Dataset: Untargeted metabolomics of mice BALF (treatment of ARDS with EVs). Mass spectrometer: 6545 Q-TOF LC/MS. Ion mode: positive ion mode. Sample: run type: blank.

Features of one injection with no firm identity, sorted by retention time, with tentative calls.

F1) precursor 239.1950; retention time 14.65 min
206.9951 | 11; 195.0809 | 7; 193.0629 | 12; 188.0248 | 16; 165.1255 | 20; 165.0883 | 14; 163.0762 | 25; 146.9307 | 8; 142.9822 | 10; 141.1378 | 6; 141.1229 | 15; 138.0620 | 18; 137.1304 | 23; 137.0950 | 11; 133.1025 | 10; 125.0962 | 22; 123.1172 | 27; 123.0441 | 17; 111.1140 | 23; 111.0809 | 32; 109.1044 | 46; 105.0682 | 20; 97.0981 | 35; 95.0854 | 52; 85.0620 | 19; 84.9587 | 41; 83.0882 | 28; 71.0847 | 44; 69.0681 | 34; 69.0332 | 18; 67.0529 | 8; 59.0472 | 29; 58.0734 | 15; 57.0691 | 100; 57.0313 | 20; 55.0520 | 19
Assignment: Formula: undetermined. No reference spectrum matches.

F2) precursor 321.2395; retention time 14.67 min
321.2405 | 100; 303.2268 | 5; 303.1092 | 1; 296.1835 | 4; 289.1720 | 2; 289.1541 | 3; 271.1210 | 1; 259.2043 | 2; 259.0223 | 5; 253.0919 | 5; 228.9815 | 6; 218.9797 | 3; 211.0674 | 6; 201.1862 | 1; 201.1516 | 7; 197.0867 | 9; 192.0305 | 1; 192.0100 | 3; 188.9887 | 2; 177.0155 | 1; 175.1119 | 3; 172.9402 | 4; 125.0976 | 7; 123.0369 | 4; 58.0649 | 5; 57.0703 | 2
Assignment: Best ion formula, uncertain: C18H34NaO3+. This ion alone may not settle the call.

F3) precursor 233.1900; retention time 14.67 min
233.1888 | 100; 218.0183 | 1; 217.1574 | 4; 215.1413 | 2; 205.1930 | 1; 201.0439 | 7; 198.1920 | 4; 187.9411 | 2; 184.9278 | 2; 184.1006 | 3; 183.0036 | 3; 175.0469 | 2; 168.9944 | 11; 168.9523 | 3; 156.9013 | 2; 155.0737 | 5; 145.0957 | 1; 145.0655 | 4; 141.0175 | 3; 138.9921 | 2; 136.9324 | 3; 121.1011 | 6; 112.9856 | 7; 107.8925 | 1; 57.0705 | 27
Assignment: Small ions: 121.1011 C9H13+, 57.0705 C4H9+. Formula: undetermined. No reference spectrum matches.
